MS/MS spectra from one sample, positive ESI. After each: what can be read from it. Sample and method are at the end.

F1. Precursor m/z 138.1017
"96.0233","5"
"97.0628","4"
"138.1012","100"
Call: Best ion formula, uncertain: C7H12N3+. This scan alone may not settle the call. Retention time: 9.6 min.

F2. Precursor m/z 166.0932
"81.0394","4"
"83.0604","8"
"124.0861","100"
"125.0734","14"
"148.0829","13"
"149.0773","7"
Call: Neutral losses: H2O to 148.0829. By mass alone: 83.0604 C4H7N2+. Retention time: 9.6 min.

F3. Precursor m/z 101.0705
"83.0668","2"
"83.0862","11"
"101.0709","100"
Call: The ion is C4H9N2O+. This scan alone may not settle the call. Retention time: 9.7 min.

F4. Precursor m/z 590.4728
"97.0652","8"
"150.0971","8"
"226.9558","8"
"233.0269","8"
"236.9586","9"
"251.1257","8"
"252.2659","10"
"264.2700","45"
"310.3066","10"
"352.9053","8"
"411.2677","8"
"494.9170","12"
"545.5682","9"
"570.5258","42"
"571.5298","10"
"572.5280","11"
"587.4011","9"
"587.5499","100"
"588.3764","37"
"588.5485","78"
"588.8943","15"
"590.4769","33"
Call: Best ion formula, uncertain: C34H65NNaO5+. This scan alone may not settle the call. Some main peaks are unassigned, so the spectrum may be mixed. Retention time: 9.7 min.

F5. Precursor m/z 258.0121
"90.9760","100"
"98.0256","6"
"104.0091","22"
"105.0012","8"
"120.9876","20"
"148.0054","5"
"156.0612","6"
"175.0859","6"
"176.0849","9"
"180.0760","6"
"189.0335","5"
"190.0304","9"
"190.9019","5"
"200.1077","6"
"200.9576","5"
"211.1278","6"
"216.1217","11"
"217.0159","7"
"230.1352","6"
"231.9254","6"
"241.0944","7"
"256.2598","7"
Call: Reads as inorganic or metal-containing ion. This scan alone may not settle the call. Retention time: 9.7 min.

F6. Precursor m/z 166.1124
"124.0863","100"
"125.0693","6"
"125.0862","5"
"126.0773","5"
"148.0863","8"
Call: Not annotated. Retention time: 9.7 min.

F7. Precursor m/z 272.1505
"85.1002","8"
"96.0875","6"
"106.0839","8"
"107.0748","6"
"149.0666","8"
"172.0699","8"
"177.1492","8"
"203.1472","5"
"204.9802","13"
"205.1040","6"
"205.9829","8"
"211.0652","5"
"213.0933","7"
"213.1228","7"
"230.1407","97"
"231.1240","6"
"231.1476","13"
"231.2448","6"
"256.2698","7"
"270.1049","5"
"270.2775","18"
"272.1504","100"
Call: By mass alone: 85.1002 C6H13+. Retention time: 9.7 min.

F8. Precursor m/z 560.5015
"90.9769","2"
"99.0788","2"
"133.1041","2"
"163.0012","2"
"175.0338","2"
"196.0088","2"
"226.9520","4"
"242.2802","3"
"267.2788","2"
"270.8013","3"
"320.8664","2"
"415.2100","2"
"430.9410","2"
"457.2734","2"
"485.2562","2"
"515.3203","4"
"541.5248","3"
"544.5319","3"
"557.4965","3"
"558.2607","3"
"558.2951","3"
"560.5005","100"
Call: Best ion formula, uncertain: C36H66NO3+. This scan alone may not settle the call. Retention time: 9.7 min.

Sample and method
Species: Homo sapiens
Mass spectrometer: impact
Extract: ethanol-water (9:1)
Material: feces
Clinical group: healthy
Method: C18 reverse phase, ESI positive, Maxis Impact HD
Time: day 12
Title: Malawi Legume Study
Tags: Stool, metabolomics
